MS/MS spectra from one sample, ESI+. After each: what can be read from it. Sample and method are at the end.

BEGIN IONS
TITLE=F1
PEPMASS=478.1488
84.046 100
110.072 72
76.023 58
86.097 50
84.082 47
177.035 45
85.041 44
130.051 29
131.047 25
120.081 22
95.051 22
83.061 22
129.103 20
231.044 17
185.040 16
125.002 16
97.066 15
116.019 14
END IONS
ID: Low-mass fragments fit 86.097 C5H12N+, 85.041 C3H5N2O+, 84.082 C5H10N+, 84.046 C4H6NO+. Formula candidates: C18H28N3O10S+, score 0.11. Eluted at 2.2 min.

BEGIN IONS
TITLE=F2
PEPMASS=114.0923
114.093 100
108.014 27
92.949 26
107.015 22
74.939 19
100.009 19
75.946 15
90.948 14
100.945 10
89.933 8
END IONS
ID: Ion formula probably C6H12NO+. Another ion of the same compound would help confirm this. Some main peaks are unassigned, so the spectrum may be mixed. Eluted at 4.9 min.

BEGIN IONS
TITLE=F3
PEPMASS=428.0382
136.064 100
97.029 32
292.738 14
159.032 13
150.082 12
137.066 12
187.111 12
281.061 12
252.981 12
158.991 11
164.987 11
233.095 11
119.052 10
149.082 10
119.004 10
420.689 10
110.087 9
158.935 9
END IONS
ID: [M+H]+ of C10H15N5O10P2; a weak lead is Adenosine 3',5'-diphosphate, Nc1ncnc2c1ncn2C1OC(COP(=O)(O)O)C(OP(=O)(O)O)C1O or something close to it. Likely class: Purine nucleotides. (p = 0.68). Eluted at 1.8 min.
Ranked candidates for C10H15N5O10P2 [M+H]+: Adenosine 3',5'-diphosphate, Nc1ncnc2c1ncn2C1OC(COP(=O)(O)O)C(OP(=O)(O)O)C1O: 0.18 | adenosine-2'-5'-diphosphate, Nc1ncnc2c1ncn2C1OC(COP(=O)(O)O)C(O)C1OP(=O)(O)O: 0.09 | Adenosine 5'-diphosphate, Nc1ncnc2c1ncn2C1OC(COP(=O)(O)OP(=O)(O)O)C(O)C1O: 0.06 | not listed: 0.67
Peaks: m/z 97.029 C5H5O2+ | m/z 119.004 H9O3P2+ | m/z 281.061 C7H15N4O4P2+

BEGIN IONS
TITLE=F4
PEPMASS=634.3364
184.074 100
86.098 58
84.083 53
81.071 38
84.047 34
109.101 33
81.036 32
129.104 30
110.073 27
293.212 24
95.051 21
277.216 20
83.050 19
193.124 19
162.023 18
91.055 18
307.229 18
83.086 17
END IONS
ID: Ion formula probably C30H53NO11P+. A better scan would help confirm this. (p = 0.77). Eluted at 2.8 min.
Peaks: m/z 81.036 C5H5O+ | m/z 81.071 C6H9+ | m/z 83.050 C5H7O+ | m/z 83.086 C6H11+ | m/z 84.047 C4H6NO+ | m/z 84.083 C5H10N+ | m/z 86.098 C5H12N+ | m/z 91.055 C7H7+ | m/z 95.051 C6H7O+ | m/z 109.101 C8H13+ | m/z 184.074 C5H15NO4P+ | m/z 193.124 C12H17O2+ | m/z 293.212 C18H29O3+ | m/z 307.229 C19H31O3+

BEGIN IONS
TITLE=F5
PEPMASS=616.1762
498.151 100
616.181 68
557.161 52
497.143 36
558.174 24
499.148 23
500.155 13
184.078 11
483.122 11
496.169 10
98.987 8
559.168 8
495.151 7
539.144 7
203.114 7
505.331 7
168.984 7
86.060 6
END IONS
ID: Low-mass fragments fit 86.060 C4H8NO+. Eluted at 4.8 min.

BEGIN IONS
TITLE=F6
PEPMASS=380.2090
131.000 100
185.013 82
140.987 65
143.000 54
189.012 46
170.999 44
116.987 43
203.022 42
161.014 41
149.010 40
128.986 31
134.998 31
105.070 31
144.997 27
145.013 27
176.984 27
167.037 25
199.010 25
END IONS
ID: Formula candidates: C17H34NO6S+, score 0.15. Eluted at 4.3 min.

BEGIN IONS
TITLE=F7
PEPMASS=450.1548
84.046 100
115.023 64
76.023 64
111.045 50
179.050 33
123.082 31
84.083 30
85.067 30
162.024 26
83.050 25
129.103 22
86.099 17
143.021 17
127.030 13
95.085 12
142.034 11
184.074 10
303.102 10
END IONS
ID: Ion C17H28N3O9S+, likely [M+H]+ of C17H27N3O9S; structure open. (p = 0.89). Eluted at 2.2 min.
Peaks: m/z 76.023 C2H6NS+ | m/z 83.050 C5H7O+ | m/z 84.046 C4H6NO+ | m/z 84.083 C5H10N+ | m/z 85.067 C5H9O+ | m/z 86.099 C5H12N+ | m/z 111.045 C6H7O2+ | m/z 115.023 C5H7OS+ | m/z 123.082 C8H11O+ | m/z 129.103 C6H13N2O+ | m/z 142.034 C6H8NOS+ | m/z 143.021 C2H7O7+ | m/z 162.024 C5H8NO3S+ | m/z 184.074 C7H10N3O3+

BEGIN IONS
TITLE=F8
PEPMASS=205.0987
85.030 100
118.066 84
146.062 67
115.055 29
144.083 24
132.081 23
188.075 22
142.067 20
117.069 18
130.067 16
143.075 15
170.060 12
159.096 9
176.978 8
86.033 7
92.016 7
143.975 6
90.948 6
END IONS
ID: [M+H]+ of C11H12N2O2, probably Tryptophan, NC(Cc1c[nH]c2ccccc12)C(=O)O. (p = 0.80). Eluted at 0.7 min.
Ranked candidates for C11H12N2O2 [M+H]+: Tryptophan, NC(Cc1c[nH]c2ccccc12)C(=O)O: 0.80 | not listed: 0.20
Peaks: m/z 85.030 C4H5O2+ | m/z 115.055 C9H7+ | m/z 117.069 C4H9N2O2+ | m/z 118.066 C8H8N+ (*c1c[nH]c2ccccc12) | m/z 130.067 C9H8N+ indolylmethyl (quinolinium) | m/z 132.081 C9H10N+ (*Cc1c[nH]c2ccccc12) | m/z 142.067 C10H8N+ | m/z 144.083 C10H10N+ | m/z 146.062 C9H8NO+ | m/z 188.075 C11H10NO2+

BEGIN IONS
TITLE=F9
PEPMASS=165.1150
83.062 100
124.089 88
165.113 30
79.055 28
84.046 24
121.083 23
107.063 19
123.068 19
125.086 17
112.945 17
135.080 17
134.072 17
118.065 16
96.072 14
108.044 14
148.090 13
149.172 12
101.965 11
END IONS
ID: Ion formula probably C8H13N4+. A better scan would help confirm this. (p = 0.70). Eluted at 6.1 min.
Peaks: m/z 79.055 C6H7+ | m/z 83.062 C4H7N2+ | m/z 107.063 C6H7N2+ | m/z 123.068 C5H7N4+ | m/z 124.089 C6H10N3+ | m/z 134.072 C7H8N3+ | m/z 148.090 C8H10N3+

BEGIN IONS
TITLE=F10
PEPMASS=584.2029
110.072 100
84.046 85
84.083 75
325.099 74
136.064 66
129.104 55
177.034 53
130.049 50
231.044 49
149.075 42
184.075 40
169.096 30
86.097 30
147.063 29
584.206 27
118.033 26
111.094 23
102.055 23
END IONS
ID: Low-mass fragments fit 111.094 C6H11N2+, 102.055 C4H8NO2+, 86.097 C5H12N+, 84.083 C5H10N+, 84.046 C4H6NO+. Eluted at 2.2 min.

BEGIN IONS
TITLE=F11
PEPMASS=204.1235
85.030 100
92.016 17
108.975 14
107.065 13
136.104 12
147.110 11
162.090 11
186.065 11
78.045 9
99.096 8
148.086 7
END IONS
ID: Ion formula probably C9H18NO4+. (p = 0.76). Eluted at 4.8 min.
Peaks: m/z 85.030 C4H5O2+

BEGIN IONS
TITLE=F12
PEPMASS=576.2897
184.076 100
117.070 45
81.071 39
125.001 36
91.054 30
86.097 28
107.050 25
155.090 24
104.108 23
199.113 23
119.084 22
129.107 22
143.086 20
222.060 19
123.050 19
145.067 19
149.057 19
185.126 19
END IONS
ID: Low-mass fragments fit 104.108 C5H14NO+, 86.097 C5H12N+, 81.071 C6H9+. Eluted at 2.6 min.

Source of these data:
Species: Mus musculus
MS platform: maXis
Preparation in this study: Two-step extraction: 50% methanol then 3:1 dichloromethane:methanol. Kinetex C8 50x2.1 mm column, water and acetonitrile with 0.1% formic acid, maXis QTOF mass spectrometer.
Health: uninfected control
Material: heart tissue
Study: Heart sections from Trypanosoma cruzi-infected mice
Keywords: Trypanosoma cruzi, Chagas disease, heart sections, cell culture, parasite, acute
